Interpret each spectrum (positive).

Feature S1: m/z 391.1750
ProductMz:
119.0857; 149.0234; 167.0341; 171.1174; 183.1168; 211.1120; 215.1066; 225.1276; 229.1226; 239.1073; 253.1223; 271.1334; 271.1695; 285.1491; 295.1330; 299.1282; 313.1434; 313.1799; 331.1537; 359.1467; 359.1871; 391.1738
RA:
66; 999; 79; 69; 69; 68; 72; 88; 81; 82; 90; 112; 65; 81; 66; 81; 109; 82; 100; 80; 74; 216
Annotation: Assigned ions: 313.1434 C19H21O4+, 271.1334 C17H19O3+, 149.0234 C8H5O3+. C21H27O7+; most likely C21H26O7 as [M+H]+. No structure assigned. (p = 0.78). Retention 543 s.

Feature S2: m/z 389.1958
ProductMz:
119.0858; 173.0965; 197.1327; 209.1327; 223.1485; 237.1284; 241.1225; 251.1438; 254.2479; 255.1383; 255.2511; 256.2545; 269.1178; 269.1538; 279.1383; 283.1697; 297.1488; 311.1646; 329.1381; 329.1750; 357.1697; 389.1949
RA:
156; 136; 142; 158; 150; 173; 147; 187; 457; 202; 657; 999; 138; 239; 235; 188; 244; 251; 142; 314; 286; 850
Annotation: Mass differences fit CH4O to 357.1697, C2H4O2 to 329.1750, C6H12O6 to 209.1327. Ion formula C22H29O6+; adduct and structure open. (p = 0.98). Retention 589 s.

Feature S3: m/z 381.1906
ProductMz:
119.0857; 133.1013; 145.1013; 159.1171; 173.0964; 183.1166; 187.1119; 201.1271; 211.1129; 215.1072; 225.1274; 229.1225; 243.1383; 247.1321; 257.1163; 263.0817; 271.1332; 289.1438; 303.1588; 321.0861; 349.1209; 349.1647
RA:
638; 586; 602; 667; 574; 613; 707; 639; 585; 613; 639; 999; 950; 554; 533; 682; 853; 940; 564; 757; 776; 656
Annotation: Mass differences fit CH4O to 349.1647, C6H12O6 to 201.1271. Peaks explained: 289.1438 C17H21O4+, 271.1332 C17H19O3+, 243.1383 C16H19O2+, 229.1225 C15H17O2+. C20H29O7+; most likely C20H28O7 as [M+H]+. No structure assigned. (p = 0.90). Retention 579 s.

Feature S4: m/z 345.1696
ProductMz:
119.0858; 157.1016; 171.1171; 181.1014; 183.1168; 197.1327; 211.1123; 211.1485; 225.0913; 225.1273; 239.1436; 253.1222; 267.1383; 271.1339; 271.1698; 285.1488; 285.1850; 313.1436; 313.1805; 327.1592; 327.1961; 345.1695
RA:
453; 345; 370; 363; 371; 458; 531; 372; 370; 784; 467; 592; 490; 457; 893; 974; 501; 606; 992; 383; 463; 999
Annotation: Mass differences fit H2O to 327.1592, CH4O to 313.1436, C2H4O2 to 285.1488, C2H2O3 to 271.1698. Fragment formulas: 285.1488 C18H21O3+, 271.1698 C18H23O2+. Ion formula C20H25O5+; adduct and structure open. (p = 1.00). Retention 587 s.

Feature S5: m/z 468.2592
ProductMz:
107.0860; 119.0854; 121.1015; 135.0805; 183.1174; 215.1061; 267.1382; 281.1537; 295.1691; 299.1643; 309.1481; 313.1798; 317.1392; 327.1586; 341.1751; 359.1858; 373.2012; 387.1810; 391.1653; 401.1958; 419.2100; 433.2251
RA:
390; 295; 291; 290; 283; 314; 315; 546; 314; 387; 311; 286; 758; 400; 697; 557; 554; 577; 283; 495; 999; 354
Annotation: Peaks explained: 387.1810 C22H27O6+, 373.2012 C22H29O5+, 359.1858 C21H27O5+, 341.1751 C21H25O4+. C24H38NO8+; most likely C24H34O8 as [M+NH4]+. No structure assigned. (p = 0.95). Retention 594 s.

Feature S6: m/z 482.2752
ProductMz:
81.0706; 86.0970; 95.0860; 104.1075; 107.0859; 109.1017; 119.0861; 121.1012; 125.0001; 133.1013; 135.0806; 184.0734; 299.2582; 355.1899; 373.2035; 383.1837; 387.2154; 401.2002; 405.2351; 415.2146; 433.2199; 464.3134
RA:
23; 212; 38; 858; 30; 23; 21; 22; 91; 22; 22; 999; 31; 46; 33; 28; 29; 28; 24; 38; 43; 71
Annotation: Fragments with one fitting formula: 104.1075 C5H14NO+, 86.0970 C5H12N+. Commonly read as 104.1075 (choline), though other structures fit. Retention 597 s.

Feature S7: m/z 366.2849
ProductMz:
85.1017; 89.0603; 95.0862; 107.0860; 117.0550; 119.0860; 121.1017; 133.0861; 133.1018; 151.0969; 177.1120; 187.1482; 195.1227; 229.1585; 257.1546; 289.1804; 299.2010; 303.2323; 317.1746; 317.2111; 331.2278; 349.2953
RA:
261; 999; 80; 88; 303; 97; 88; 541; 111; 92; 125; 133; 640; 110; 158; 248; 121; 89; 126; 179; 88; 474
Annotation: C18H40NO6+; most likely C18H36O6 as [M+NH4]+. No structure assigned. (p = 0.82). Retention 633 s.

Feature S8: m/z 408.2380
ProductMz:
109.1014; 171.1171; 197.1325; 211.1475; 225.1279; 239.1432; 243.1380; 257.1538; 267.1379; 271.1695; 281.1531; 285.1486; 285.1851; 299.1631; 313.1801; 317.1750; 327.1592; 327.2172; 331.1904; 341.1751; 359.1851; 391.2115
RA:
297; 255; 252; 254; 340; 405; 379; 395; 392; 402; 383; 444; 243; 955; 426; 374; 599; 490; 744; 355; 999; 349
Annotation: Mass differences fit C3H9NO2 to 317.1750. Assigned ions: 331.1904 C20H27O4+, 327.2172 C18H31O5+, 327.1592 C20H23O4+, 313.1801 C20H25O3+, 271.1695 C18H23O2+, 257.1538 C17H21O2+. C22H34NO6+; most likely C22H30O6 as [M+NH4]+. No structure assigned. (p = 0.98). Retention 611 s.

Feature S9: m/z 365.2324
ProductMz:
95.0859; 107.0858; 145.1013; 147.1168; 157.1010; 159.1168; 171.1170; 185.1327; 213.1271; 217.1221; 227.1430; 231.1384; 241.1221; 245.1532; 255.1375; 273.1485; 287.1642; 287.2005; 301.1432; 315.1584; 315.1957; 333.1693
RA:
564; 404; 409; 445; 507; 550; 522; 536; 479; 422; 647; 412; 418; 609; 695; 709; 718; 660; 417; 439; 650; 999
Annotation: C21H33O5+; most likely C21H32O5 as [M+H]+. No structure assigned. (p = 0.81). Retention 585 s.

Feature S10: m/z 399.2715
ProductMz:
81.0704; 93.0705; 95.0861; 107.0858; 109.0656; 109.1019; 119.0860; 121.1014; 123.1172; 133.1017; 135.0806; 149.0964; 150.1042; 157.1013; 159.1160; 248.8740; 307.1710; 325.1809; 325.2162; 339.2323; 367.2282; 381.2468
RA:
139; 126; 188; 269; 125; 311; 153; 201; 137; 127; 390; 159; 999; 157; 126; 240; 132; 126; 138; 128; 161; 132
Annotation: C20H40NaO6+; most likely C20H40O6 as [M+Na]+. No structure assigned. This ion alone may not settle the call. (p = 0.89). Retention 649 s.

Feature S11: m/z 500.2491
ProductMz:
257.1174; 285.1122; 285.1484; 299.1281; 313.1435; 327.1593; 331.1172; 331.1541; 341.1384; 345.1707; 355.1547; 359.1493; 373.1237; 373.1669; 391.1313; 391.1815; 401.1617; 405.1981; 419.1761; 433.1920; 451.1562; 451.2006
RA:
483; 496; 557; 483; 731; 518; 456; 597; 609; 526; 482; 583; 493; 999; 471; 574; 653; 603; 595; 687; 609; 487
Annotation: Ion formula C24H38NO10+; adduct and structure open. This ion alone may not settle the call. Much of the strong signal is not assigned to this ion. Retention 498 s.

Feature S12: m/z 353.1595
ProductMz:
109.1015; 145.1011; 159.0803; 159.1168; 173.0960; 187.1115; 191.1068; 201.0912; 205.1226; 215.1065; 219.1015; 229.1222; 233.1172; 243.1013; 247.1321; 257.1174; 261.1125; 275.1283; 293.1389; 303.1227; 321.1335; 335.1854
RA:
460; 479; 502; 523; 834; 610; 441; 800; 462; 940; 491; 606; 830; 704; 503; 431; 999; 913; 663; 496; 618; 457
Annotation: Mass differences fit CH4O to 321.1335, C2H4O2 to 293.1389, C6H10O5 to 191.1068, C6H12O6 to 173.0960. Fragment formulas: 275.1283 C16H19O4+, 261.1125 C15H17O4+, 233.1172 C14H17O3+, 215.1065 C14H15O2+, 201.0912 C13H13O2+, 173.0960 C12H13O+. C18H25O7+; most likely C18H24O7 as [M+H]+. No structure assigned. (p = 0.88). Retention 465 s.

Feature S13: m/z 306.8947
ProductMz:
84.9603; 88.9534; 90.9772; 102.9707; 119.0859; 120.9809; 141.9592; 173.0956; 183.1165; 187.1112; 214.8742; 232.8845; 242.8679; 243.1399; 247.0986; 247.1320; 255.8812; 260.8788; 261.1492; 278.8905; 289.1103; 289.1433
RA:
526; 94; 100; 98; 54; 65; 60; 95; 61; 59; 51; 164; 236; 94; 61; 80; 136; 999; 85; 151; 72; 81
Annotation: Reads as inorganic or metal-containing ion. (p = 0.80). Retention 785 s.

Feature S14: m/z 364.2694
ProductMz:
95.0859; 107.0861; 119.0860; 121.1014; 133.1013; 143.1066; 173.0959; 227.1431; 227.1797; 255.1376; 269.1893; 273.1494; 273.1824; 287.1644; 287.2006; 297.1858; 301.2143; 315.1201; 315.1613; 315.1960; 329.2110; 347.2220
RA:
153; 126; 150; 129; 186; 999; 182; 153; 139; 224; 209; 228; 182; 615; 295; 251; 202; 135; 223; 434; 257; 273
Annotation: Main product ions: 173.0959 C12H13O+, 143.1066 C8H15O2+, 133.1013 C10H13+, 95.0859 C7H11+. C18H38NO6+; most likely C18H34O6 as [M+NH4]+. No structure assigned. Much of the strong signal is not assigned to this ion. Retention 628 s.

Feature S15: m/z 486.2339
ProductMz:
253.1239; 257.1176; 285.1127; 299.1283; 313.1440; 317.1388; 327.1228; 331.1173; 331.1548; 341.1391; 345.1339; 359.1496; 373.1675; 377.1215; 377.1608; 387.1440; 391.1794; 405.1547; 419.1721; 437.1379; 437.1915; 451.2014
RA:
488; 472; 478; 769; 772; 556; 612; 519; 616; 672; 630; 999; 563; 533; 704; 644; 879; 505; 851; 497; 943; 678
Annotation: Fragments: 419.1721 C22H27O8+, 377.1608 C20H25O7+, 359.1496 C20H23O6+, 341.1391 C20H21O5+. C23H36NO10+; most likely C23H32O10 as [M+NH4]+. No structure assigned. Much of the strong signal is not assigned to this ion. Retention 464 s.

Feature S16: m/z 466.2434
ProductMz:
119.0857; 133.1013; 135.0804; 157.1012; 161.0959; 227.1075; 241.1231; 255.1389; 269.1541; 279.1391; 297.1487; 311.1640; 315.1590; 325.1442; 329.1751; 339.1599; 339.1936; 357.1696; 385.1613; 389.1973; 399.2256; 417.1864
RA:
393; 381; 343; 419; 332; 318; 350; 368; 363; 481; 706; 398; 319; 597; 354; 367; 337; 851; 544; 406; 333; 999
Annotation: Ion formula C24H36NO8+; adduct and structure open. (p = 1.00). Retention 599 s.

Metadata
Source given for the study: environmental samples
Mass spectrometer: Q Exactive
Study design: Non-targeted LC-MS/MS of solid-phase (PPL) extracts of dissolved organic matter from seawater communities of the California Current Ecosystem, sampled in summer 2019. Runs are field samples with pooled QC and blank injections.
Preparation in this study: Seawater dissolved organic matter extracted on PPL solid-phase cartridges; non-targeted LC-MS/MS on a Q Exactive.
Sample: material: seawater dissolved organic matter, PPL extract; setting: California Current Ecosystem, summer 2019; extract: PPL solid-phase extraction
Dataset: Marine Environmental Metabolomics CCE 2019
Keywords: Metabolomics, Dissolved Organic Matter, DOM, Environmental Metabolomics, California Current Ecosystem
